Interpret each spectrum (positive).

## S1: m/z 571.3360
83.0862 8 C6H11+
89.0603 28 C4H9O2+
99.0446 7 C5H7O2+
104.1086 8
111.0820 8
133.0860 15 C6H13O3+
137.0964 7 C9H13O+
161.0961 9 C11H13O+
165.0913 11 C10H13O2+
181.0496 6 C9H9O4+
183.1015 10 C10H15O3+
184.0734 16 C9H12O4+•
185.1175 8 C10H17O3+
201.1121 100 C10H17O4+
202.1170 10
245.1381 23 C12H21O5+
289.1642 13 C14H25O6+
571.3286 6 C26H51O13+ (precursor)
Annotation: C26H51O13+; most likely C26H50O13 as [M+H]+. No structure assigned. (p = 0.80). tR 195 s.

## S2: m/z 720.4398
81.0341 4 C5H5O+
83.0861 8 C6H11+
87.0455 5
89.0602 33 C4H9O2+
99.0445 4
111.0807 5 C7H11O+
133.0860 22 C6H13O3+
177.1120 5 C8H17O4+
183.1017 6 C10H15O3+
199.1328 3
201.0862 3
201.1121 100 C10H17O4+
202.1153 12
227.1313 4
245.1382 25 C12H21O5+
246.1458 3
289.1641 17 C14H25O6+
333.1902 7 C16H29O7+
Annotation: C32H66NO16+; most likely C32H62O16 as [M+NH4]+. No structure assigned. (p = 0.88). tR 201 s.
Candidates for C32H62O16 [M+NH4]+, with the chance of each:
- O=C(CCCCCCC(=O)OCCOCCOCCOCCOCCOCCO)OCCOCCOCCOCCOCCOCCO (in silico) 8%
- O=C(O)CCCCCCC(=O)OCCOCCOCCOCCOCCOCCOCCOCCOCCOCCOCCOCCO (in silico) 8%
- not listed 84%

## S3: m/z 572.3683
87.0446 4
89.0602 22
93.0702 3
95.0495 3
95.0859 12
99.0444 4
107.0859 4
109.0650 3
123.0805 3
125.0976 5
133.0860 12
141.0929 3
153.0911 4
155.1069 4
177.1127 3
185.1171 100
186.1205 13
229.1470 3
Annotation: Small ions: 95.0859 C7H11+, 89.0602 C4H9O2+. Often a marker: 89.0602 (polyethylene glycol unit); isomers are possible. Formula: undetermined. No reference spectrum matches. tR 207 s.

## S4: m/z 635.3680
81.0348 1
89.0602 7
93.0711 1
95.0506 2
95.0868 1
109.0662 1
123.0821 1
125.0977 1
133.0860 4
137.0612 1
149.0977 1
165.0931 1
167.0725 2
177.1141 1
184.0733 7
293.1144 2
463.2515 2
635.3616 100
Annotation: Small ions: 133.0860 C6H13O3+, 89.0602 C4H9O2+. Often a marker: 133.0860 (polyethylene glycol unit), 89.0602 (polyethylene glycol unit); isomers are possible. Formula: undetermined. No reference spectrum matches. tR 221 s.

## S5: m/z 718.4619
79.0547 2
87.0454 4
89.0602 21 C4H9O2+
109.1015 6 C8H13+
133.0860 13 C6H13O3+
177.1121 3
199.1328 100 C11H19O3+
200.1362 12
243.1587 2
Annotation: C33H68NO15+; most likely C33H64O15 as [M+NH4]+. No structure assigned. (p = 0.73). tR 227 s.

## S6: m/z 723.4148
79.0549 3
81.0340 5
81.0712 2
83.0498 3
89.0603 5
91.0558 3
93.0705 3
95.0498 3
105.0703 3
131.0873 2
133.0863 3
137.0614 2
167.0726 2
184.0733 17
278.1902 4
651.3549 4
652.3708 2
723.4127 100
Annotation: Small ions: 133.0863 C6H13O3+, 105.0703 C8H9+, 95.0498 C6H7O+, 93.0705 C7H9+, 89.0603 C4H9O2+, 83.0498 C5H7O+, 81.0340 C5H5O+, 79.0549 C6H7+. Often a marker: 133.0863 (polyethylene glycol unit), 89.0603 (polyethylene glycol unit); isomers are possible. Formula: undetermined. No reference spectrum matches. tR 231 s.

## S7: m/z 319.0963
197.0600 3
225.0546 100 C14H9O3+ (C6H6O lost)
226.0579 19
319.0959 29 C20H15O4+ (precursor)
Annotation: Tentatively Phenolphthalein, O=C1OC(c2ccc(O)cc2)(c2ccc(O)cc2)c2ccccc21 (C20H14O4, [M+H]+). (p = 0.67). tR 232 s.
Candidates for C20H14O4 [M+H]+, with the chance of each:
- Phenolphthalein, O=C1OC(c2ccc(O)cc2)(c2ccc(O)cc2)c2ccccc21 67%
- 3,3-bis(3-hydroxyphenyl)-2-benzofuran-1-one, O=C1OC(c2cccc(O)c2)(c2cccc(O)c2)c2ccccc21 4%
- O=C1C=CC(=C(c2ccc(O)cc2)c2ccccc2C(=O)O)C=C1 3%
- not listed 26%

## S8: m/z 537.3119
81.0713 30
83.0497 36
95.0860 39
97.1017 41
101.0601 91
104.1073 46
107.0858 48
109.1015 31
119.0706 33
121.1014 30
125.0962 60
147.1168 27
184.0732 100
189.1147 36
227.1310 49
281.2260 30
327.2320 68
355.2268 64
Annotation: Small ions: 147.1168 C11H15+, 125.0962 C8H13O+, 121.1014 C9H13+, 119.0706 C5H11O3+, 109.1015 C8H13+, 107.0858 C8H11+, 104.1073 C5H14NO+, 101.0601 C5H9O2+, 97.1017 C7H13+, 95.0860 C7H11+, 83.0497 C5H7O+. Often a marker: 104.1073 (choline); isomers are possible. Formula: undetermined. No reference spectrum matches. tR 269 s.

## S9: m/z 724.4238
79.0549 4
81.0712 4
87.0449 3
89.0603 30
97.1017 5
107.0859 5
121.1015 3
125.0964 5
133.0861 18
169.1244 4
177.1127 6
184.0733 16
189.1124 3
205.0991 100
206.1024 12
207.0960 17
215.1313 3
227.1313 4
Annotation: Small ions: 133.0861 C6H13O3+, 125.0964 C8H13O+, 97.1017 C7H13+, 89.0603 C4H9O2+. Often a marker: 133.0861 (polyethylene glycol unit), 89.0603 (polyethylene glycol unit); isomers are possible. Formula: undetermined. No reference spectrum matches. tR 269 s.

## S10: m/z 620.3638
81.0705 32 C6H9+
83.0862 30 C6H11+
89.0602 44 C4H9O2+
93.0704 27 C7H9+
95.0862 39 C7H11+
97.1016 47 C7H13+
107.0859 42 C8H11+
109.1014 31 C8H13+
111.0809 28 C7H11O+
123.0806 24 C8H11O+
125.0962 93 C8H13O+
133.0861 31 C6H13O3+
153.0930 24
189.1119 59 C9H17O4+
205.1025 27
213.1154 33 C14H15NO+•
227.1275 100 C12H19O4+
245.1378 41 C12H21O5+
Annotation: Tentative composition C30H54NO12+. (p = 0.88). tR 270 s.

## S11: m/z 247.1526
89.0238 100 C3H5O3+
90.0272 4
91.0546 11 C7H7+
99.0082 2
124.0871 32
125.0903 2
135.0287 2
145.0859 6 C7H13O3+
156.1747 5
173.0809 2
Annotation: C12H23O5+; most likely C12H22O5 as [M+H]+. No structure assigned. This scan alone may not settle the call. (p = 0.77). tR 277 s.
Candidates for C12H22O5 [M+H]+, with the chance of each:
- dibutyl (s)-malate, CCCCOC(=O)CC(O)C(=O)OCCCC 47%
- not listed 53%

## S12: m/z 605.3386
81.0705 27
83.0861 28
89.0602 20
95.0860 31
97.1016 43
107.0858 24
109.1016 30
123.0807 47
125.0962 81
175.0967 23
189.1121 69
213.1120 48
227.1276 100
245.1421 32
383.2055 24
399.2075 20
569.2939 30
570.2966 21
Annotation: Small ions: 125.0962 C8H13O+, 123.0807 C8H11O+, 109.1016 C8H13+, 107.0858 C8H11+, 97.1016 C7H13+, 95.0860 C7H11+, 89.0602 C4H9O2+, 83.0861 C6H11+, 81.0705 C6H9+. Often a marker: 89.0602 (polyethylene glycol unit); isomers are possible. Formula: undetermined. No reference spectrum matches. tR 278 s.

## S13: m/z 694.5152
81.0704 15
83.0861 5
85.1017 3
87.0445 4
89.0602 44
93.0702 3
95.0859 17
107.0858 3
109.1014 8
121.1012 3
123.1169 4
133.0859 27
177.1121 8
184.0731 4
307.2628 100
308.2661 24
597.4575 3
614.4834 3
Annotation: Small ions: 109.1014 C8H13+, 95.0859 C7H11+, 89.0602 C4H9O2+, 81.0704 C6H9+. Often a marker: 89.0602 (polyethylene glycol unit); isomers are possible. Formula: undetermined. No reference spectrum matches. tR 343 s.

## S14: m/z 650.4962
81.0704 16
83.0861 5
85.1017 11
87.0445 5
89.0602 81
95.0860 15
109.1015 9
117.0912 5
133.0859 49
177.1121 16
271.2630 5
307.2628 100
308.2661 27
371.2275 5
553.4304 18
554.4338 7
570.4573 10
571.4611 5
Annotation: Small ions: 109.1015 C8H13+, 95.0860 C7H11+, 89.0602 C4H9O2+, 85.1017 C6H13+, 81.0704 C6H9+. Often a marker: 89.0602 (polyethylene glycol unit); isomers are possible. Formula: undetermined. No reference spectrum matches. tR 344 s.

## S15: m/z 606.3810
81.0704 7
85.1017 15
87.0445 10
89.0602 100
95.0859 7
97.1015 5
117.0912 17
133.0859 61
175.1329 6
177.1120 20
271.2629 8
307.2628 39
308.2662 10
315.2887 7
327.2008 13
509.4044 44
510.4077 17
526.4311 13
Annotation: Small ions: 117.0912 C6H13O2+, 97.1015 C7H13+, 95.0859 C7H11+, 89.0602 C4H9O2+, 87.0445 C4H7O2+, 85.1017 C6H13+, 81.0704 C6H9+. Often a marker: 89.0602 (polyethylene glycol unit); isomers are possible. Formula: undetermined. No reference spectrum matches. tR 345 s.

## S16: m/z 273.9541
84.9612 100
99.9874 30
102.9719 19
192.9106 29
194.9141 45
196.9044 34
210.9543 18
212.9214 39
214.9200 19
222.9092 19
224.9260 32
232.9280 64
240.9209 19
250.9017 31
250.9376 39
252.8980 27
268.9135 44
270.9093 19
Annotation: Likely inorganic or metal-containing ion. (p = 0.80). tR 476 s.

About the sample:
Listed for the study as a whole: Homo sapiens, environmental samples
Mass spectrometer: Orbitrap (Q-Exactive)
Preparation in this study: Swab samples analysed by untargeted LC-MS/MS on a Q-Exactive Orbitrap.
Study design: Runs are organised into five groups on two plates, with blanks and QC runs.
Material: swab
Accession: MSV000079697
